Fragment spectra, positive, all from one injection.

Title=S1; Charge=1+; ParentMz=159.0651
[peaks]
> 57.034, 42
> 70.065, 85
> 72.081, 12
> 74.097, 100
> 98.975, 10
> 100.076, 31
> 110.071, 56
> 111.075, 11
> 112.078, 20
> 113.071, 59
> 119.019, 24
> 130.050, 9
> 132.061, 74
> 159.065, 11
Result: Small ions: 130.050 C5H8NO3+, 113.071 C5H9N2O+, 110.071 C5H8N3+, 57.034 C3H5O+. Possible markers: 110.071 (histidine immonium). Formula: undetermined. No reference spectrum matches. tR 0.2 min.

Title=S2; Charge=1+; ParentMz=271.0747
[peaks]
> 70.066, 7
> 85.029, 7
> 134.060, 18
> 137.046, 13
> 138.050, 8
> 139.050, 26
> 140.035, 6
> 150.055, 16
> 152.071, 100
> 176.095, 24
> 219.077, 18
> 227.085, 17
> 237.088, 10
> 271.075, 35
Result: Best ion formula, uncertain: C11H15N2O4S+. Confidence 0.62. tR 0.4 min.
Peak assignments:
  70.066 C4H8N+
  85.029 C4H5O2+ (C7H10N2O2S lost)
  134.060 C8H8NO+ (C3H7NO3S lost)
  139.050 C6H7N2O2+ (C5H8O2S lost)
  140.035 C6H6NO3+ (C5H9NOS lost)
  150.055 C8H8NO2+ (C3H7NO2S lost)
  152.071 C8H10NO2+ (C3H5NO2S lost)
  176.095 C10H12N2O+•
  219.077 C11H11N2O3+ (H4OS lost)
  227.085 C10H15N2O2S+ (CO2 lost)
  237.088 C11H13N2O4+ (H2S lost)
  271.075 C11H15N2O4S+ (precursor)
Ranked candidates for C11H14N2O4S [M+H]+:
  Cc1ncc(CO)c(C2NC(C(=O)O)CS2)c1O: 50%
  other: 50%

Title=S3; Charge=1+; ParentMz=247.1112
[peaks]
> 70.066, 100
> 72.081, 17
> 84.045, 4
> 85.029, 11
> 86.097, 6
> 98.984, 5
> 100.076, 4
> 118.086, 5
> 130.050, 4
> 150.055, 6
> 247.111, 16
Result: [M+H]+ of C10H18N2O3S; probably Prolyl-Methionine, CSCCC(NC(=O)C1CCCN1)C(=O)O or a near isomer. Confidence 0.72. tR 0.4 min.
Peak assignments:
  70.066 C4H8N+ (C6H11NO3S lost)
  72.081 C4H10N+ (C6H9NO3S lost)
  84.045 C4H6NO+ (C6H13NO2S lost)
  85.029 C4H5O2+ (C6H14N2OS lost)
  86.097 C5H12N+ (C5H7NO3S lost)
  100.076 C5H10NO+ (C5H9NO2S lost)
  118.086 C5H12NO2+ (C5H7NOS lost)
  150.055 C8H8NO2+ (C2H11NOS lost)
  247.111 C10H19N2O3S+ (precursor)
Ranked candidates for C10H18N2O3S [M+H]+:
  Prolyl-Methionine, CSCCC(NC(=O)C1CCCN1)C(=O)O: 72%
  other: 28%

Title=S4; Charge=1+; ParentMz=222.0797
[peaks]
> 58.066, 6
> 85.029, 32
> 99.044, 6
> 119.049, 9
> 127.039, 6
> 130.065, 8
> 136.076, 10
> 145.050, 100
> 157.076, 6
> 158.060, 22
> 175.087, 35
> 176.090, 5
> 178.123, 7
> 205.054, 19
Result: Composition C8H16NO4S+; not identified further. A better scan would help confirm this. Confidence 0.95. tR 0.4 min.
Peak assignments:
  85.029 C4H5O2+ (C4H11NO2S lost)
  99.044 C5H7O2+ (C3H9NO2S lost)
  119.049 C8H7O+ (H9NO3S lost)
  127.039 C6H7O3+ (C2H9NOS lost)
  145.050 C6H9O4+ (C2H7NS lost)
  205.054 C8H13O4S+ (NH3 lost)

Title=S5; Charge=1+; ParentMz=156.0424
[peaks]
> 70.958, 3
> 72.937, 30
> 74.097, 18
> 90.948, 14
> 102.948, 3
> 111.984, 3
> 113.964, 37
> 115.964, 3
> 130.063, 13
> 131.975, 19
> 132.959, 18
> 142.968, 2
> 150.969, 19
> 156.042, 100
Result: Likely inorganic or metal-containing ion. A better scan would help confirm this. Confidence 0.78. tR 0.0 min.

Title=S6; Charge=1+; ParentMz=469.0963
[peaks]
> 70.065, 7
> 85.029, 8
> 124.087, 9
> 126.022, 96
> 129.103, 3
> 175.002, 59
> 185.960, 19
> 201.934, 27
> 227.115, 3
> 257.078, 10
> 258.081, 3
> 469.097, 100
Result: Small ions: 124.087 C6H10N3+, 85.029 C4H5O2+, 70.065 C4H8N+. Formula: undetermined. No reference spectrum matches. tR 0.3 min.

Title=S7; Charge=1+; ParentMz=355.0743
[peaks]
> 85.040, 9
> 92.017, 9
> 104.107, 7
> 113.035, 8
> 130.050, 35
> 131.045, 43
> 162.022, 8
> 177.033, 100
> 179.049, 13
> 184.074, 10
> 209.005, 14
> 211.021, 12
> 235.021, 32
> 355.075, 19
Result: [M+H]+ of C10H18N4O6S2; probably Cys-Gly disulfide, NC(CSSCC(N)C(=O)NCC(=O)O)C(=O)NCC(=O)O or a near isomer. Confidence 0.74. tR 0.4 min.
Peak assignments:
  85.040 C3H5N2O+
  92.017 C2H6NOS+
  104.107 C5H14NO+
  113.035 C4H5N2O2+
  130.050 C5H8NO3+
  131.045 C4H7N2O3+
  162.022 C5H8NO3S+ (C5H11N3O3S lost)
  177.033 C5H9N2O3S+ (C5H10N2O3S lost)
  179.049 C5H11N2O3S+ (C5H8N2O3S lost)
  209.005 C5H9N2O3S2+ (C5H10N2O3 lost)
  211.021 C5H11N2O3S2+ (C5H8N2O3 lost)
  235.021 C7H11N2O3S2+ (C3H8N2O3 lost)
  355.075 C10H19N4O6S2+ (precursor)
Ranked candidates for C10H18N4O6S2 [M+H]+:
  Cys-Gly disulfide, NC(CSSCC(N)C(=O)NCC(=O)O)C(=O)NCC(=O)O: 74%
  other: 26%

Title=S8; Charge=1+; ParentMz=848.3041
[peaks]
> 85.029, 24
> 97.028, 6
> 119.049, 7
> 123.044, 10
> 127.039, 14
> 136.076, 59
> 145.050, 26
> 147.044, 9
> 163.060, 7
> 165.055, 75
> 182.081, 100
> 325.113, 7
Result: Small ions: 136.076 C8H10NO+, 127.039 C6H7O3+, 123.044 C7H7O2+, 97.028 C5H5O2+, 85.029 C4H5O2+. Possible markers: 136.076 (tyrosine immonium). Formula: undetermined. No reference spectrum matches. tR 0.4 min.

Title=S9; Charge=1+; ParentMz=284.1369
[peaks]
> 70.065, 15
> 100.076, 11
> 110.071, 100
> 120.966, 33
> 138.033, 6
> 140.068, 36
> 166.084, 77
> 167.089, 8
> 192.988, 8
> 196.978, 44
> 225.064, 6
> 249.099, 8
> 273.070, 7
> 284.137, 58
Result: Best ion formula, uncertain: C11H23KN3O3+. Another ion of the same compound would help confirm this. tR 0.3 min.

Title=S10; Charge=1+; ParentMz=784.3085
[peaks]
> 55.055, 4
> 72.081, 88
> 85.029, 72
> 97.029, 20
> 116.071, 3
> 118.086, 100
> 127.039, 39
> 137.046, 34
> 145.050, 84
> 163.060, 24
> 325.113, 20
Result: Small ions: 137.046 C5H5N4O+, 127.039 C6H7O3+, 118.086 C5H12NO2+, 97.029 C5H5O2+, 85.029 C4H5O2+, 72.081 C4H10N+. Formula: undetermined. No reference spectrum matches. tR 0.3 min.

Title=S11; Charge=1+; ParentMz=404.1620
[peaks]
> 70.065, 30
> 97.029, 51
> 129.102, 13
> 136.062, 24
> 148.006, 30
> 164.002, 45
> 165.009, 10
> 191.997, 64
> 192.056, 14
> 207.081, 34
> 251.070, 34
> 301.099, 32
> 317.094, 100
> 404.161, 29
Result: Small ions: 129.102 C6H13N2O+, 97.029 C5H5O2+, 70.065 C4H8N+. Possible markers: 70.065 (proline immonium). Formula: undetermined. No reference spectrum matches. tR 0.5 min.

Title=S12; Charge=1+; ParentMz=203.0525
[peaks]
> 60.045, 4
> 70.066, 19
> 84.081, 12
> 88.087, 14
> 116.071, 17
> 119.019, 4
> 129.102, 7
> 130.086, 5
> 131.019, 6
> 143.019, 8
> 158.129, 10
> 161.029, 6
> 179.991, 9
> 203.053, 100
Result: Small ions: 60.045 C2H6NO+. Formula: undetermined. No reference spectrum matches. tR 0.2 min.

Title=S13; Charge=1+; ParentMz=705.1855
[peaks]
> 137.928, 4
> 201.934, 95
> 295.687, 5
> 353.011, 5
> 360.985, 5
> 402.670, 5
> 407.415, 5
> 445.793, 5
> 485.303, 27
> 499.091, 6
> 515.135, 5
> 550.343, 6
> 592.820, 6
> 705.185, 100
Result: Composition C27H38NaO20+; not identified further. A better scan would help confirm this. Much of the strong signal is not assigned to this ion. tR 0.3 min.

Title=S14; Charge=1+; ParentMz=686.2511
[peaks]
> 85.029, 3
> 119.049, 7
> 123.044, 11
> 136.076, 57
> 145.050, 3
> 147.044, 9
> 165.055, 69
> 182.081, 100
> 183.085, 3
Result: Small ions: 136.076 C8H10NO+, 123.044 C7H7O2+. Possible markers: 136.076 (tyrosine immonium). Formula: undetermined. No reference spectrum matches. tR 0.4 min.

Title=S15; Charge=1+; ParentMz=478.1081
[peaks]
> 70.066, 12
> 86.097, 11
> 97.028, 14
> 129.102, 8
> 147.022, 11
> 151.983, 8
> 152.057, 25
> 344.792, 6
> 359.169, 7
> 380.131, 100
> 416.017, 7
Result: Losses from the precursor: H3PO4 to 380.131. Small ions: 97.028 C5H5O2+, 86.097 C5H12N+, 70.066 C4H8N+. Formula: undetermined. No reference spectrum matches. tR 0.4 min.

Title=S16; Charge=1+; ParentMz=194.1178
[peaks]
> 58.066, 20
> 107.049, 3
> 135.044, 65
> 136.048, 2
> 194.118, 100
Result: [M]+ of C11H16NO2; best candidate, uncertain: (4-carboxyphenyl)methyl-trimethylazanium, C[N+](C)(C)Cc1ccc(C(=O)O)cc1. Confidence 0.58. tR 0.0 min.
Peak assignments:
  58.066 C3H8N+ (C8H8O2 lost)
  107.049 C7H7O+ (C4H9NO lost)
  135.044 C8H7O2+ (C3H9N lost)
  194.118 C11H16NO2+ (precursor)
Ranked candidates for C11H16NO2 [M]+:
  (4-carboxyphenyl)methyl-trimethylazanium, C[N+](C)(C)Cc1ccc(C(=O)O)cc1: 58%
  (3-carboxyphenyl)methyl-trimethylazanium, C[N+](C)(C)Cc1cccc(C(=O)O)c1: 6%
  other: 36%

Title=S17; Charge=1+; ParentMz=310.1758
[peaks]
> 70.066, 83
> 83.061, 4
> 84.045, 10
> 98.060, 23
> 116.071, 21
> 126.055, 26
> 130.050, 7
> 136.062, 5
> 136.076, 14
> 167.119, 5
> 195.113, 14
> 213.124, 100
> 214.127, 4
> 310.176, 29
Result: [M+H]+ of C15H23N3O4; probably Pro-Pro-Pro, O=C(O)C1CCCN1C(=O)C1CCCN1C(=O)C1CCCN1 or a near isomer. Confidence 0.78. tR 0.4 min.
Peak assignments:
  70.066 C4H8N+
  83.061 C4H7N2+
  84.045 C4H6NO+
  98.060 C5H8NO+
  116.071 C5H10NO2+ (C10H14N2O2 lost)
  126.055 C6H8NO2+ (C9H16N2O2 lost)
  130.050 C5H8NO3+ (C10H16N2O lost)
  136.076 C8H10NO+ (C7H14N2O3 lost)
  167.119 C9H15N2O+ (C6H9NO3 lost)
  195.113 C10H15N2O2+ (C5H9NO2 lost)
  213.124 C10H17N2O3+ (C5H7NO lost)
  310.176 C15H24N3O4+ (precursor)
Ranked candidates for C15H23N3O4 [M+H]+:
  Pro-Pro-Pro, O=C(O)C1CCCN1C(=O)C1CCCN1C(=O)C1CCCN1: 78%
  other: 22%

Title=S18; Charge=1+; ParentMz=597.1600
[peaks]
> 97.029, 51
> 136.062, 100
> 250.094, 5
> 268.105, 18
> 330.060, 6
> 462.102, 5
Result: [M+H]+ of C20H25N10O10P; a weak lead is Nc1ncnc2c1ncn2C1OC(COP(=O)(O)OC2C(CO)OC(n3cnc4c(N)ncnc43)C2O)C(O)C1O or something close to it. Likely class: Purine nucleotides. Confidence 0.52. tR 0.4 min.
Peak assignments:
  97.029 C5H5O2+
  136.062 C5H6N5+
Ranked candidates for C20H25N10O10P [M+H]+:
  Nc1ncnc2c1ncn2C1OC(COP(=O)(O)OC2C(CO)OC(n3cnc4c(N)ncnc43)C2O)C(O)C1O: 32%
  Nc1ncnc2c1ncn2C1OC(COP(=O)(O)OC2C(O)C(CO)OC2n2cnc3c(N)ncnc32)C(O)C1O: 10%
  Nc1ncnc2c1ncn2C1OC(COP(=O)(O)OCC2OC(n3cnc4c(N)ncnc43)C(O)C2O)C(O)C1O: 4%
  COC1OC(n2cnc3c(N)ncnc32)C(O)C1OP(=O)(O)OCC1OC(n2cnc3c(N)ncnc32)C(O)C1O: 4%
  other: 50%

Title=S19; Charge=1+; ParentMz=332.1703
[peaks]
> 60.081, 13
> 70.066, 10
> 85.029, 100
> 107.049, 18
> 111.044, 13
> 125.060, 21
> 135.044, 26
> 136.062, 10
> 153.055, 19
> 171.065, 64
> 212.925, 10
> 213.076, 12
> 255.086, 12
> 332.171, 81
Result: A weak lead: CAR 8:2;O3, C15H25NO7, [M+H]+. Confidence 0.51. tR 0.4 min.
Peak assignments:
  60.081 C3H10N+
  70.066 C4H8N+
  85.029 C4H5O2+
  107.049 C7H7O+
  111.044 C6H7O2+
  125.060 C7H9O2+
  135.044 C8H7O2+ (C7H19NO5 lost)
  153.055 C8H9O3+ (C7H17NO4 lost)
  171.065 C8H11O4+ (C7H15NO3 lost)
  213.076 C10H13O5+ (C5H13NO2 lost)
  255.086 C12H15O6+ (C3H11NO lost)
  332.171 C15H26NO7+ (precursor)

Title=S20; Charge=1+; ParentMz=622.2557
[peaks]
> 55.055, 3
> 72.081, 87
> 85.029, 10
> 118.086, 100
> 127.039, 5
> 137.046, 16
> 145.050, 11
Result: Small ions: 137.046 C5H5N4O+, 118.086 C5H12NO2+, 85.029 C4H5O2+, 72.081 C4H10N+. Formula: undetermined. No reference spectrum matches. tR 0.3 min.

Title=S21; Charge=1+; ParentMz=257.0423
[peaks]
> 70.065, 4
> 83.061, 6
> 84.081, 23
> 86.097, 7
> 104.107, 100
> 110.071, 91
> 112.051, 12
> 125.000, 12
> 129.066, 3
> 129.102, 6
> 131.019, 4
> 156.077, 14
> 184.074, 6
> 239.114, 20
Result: Losses from the precursor: C5H8O4 to 125.000. Small ions: 110.071 C5H8N3+, 83.061 C4H7N2+. Possible markers: 110.071 (histidine immonium). Formula: undetermined. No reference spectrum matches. tR 0.2 min.

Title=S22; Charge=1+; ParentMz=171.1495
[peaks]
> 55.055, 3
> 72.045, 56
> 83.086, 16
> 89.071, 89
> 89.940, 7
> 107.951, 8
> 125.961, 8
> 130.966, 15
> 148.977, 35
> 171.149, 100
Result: Likely formula C9H18N2O ([M+H]+, ion C9H19N2O+). Confidence 0.88. tR 0.0 min.
Peak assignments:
  72.045 C3H6NO+ (C6H13N lost)
  83.086 C6H11+ (C3H8N2O lost)
  89.071 C3H9N2O+ (C6H10 lost)
  171.149 C9H19N2O+ (precursor)
Ranked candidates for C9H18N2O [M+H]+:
  3-Cyclohexyl-1,1-dimethylurea, CN(C)C(=O)NC1CCCCC1: 25%
  other: 75%

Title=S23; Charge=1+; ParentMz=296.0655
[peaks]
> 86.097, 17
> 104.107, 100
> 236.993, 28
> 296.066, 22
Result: Likely Glycero-3-phosphocholine, C[N+](C)(C)CCOP(=O)([O-])OCC(O)CO (C8H20NO6P, [M+K]+). Likely class: Glycerophospholipids. Confidence 0.87. tR 0.3 min.
Peak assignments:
  86.097 C5H12N+
  104.107 C5H14NO+ choline
  236.993 C5H11KO6P+ from *CCOP(=O)([O-])OCC(O)CO
  296.066 C8H20KNO6P+ (precursor)
Ranked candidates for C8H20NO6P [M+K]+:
  Glycero-3-phosphocholine, C[N+](C)(C)CCOP(=O)([O-])OCC(O)CO: 87%
  other: 13%

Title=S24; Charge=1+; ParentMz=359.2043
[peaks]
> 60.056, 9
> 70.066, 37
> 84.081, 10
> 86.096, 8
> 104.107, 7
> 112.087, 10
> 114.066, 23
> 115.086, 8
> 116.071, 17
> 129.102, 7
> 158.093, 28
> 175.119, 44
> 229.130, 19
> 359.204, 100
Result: Likely formula C14H26N6O5 ([M+H]+, ion C14H27N6O5+). Confidence 0.74. tR 0.4 min.
Peak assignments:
  70.066 C4H8N+
  84.081 C5H10N+
  86.096 C5H12N+
  104.107 C5H14NO+
  112.087 C5H10N3+
  114.066 C4H8N3O+
  115.086 C5H11N2O+
  116.071 C5H10NO2+
  129.102 C6H13N2O+
  158.093 C6H12N3O2+
  175.119 C6H15N4O2+ (C8H12N2O3 lost)
  229.130 C9H17N4O3+ (C5H10N2O2 lost)
  359.204 C14H27N6O5+ (precursor)

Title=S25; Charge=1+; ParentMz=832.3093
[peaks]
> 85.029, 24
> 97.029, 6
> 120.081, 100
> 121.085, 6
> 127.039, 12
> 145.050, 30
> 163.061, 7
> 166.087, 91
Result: Best ion formula, uncertain: C33H54NO23+. Confidence 0.59. tR 0.5 min.
Peak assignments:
  85.029 C4H5O2+
  97.029 C5H5O2+
  120.081 C8H10N+
  127.039 C6H7O3+
  145.050 C6H9O4+
  163.061 C6H11O5+
  166.087 C9H12NO2+

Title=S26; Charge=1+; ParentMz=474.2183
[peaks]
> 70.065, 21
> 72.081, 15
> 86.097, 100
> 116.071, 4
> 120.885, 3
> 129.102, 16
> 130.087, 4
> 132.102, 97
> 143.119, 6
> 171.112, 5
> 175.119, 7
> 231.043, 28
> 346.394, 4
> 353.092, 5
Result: Best ion formula, uncertain: C19H32N5O9+. Another ion of the same compound would help confirm this. Confidence 0.62. tR 0.4 min.
Peak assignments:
  70.065 C4H8N+
  72.081 C4H10N+
  86.097 C5H12N+
  129.102 C6H13N2O+
  130.087 C6H12NO2+
  132.102 C6H14NO2+
  143.119 C7H15N2O+
  175.119 C6H15N4O2+

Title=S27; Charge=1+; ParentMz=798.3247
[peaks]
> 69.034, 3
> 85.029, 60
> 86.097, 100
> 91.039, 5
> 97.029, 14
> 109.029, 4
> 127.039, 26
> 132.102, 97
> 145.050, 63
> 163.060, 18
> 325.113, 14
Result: Best ion formula, uncertain: C30H56NO23+. Confidence 0.72. tR 0.4 min.
Peak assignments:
  85.029 C4H5O2+
  86.097 C5H12N+
  91.039 C3H7O3+
  97.029 C5H5O2+
  109.029 C6H5O2+
  127.039 C6H7O3+
  132.102 C6H14NO2+
  145.050 C6H9O4+
  163.060 C6H11O5+
  325.113 C12H21O10+

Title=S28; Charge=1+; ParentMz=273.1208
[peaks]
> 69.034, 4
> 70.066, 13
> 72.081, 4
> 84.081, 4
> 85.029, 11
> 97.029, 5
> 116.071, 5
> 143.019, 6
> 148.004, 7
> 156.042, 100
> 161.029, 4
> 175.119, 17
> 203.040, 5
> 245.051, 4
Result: Best ion formula, uncertain: C10H22KN2O4+. Another ion of the same compound would help confirm this. Confidence 0.52. tR 0.3 min.
Peak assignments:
  69.034 C4H5O+
  70.066 C4H8N+
  72.081 C4H10N+
  84.081 C5H10N+ (C5H12KNO4 lost)
  85.029 C4H5O2+ (C6H17KN2O2 lost)
  97.029 C5H5O2+ (C5H17KN2O2 lost)
  116.071 C5H10NO2+ (C5H12KNO2 lost)
  156.042 C5H11KNO2+ (C5H11NO2 lost)

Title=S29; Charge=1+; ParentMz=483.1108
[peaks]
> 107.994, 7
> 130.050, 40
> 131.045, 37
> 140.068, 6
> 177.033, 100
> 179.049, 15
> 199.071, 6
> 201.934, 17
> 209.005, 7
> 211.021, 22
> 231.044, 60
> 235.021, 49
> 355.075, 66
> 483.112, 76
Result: Small ions: 130.050 C5H8NO3+. Formula: undetermined. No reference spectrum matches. tR 0.3 min.

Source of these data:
Organism or sample type: Mus musculus
MS platform: Q Exactive
Preparation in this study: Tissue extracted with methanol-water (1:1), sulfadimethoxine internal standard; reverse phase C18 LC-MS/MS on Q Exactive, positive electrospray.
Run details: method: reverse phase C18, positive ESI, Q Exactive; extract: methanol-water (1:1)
Dataset: ABX 3D Mouse Plates 1-16
Tags: 3DMouse
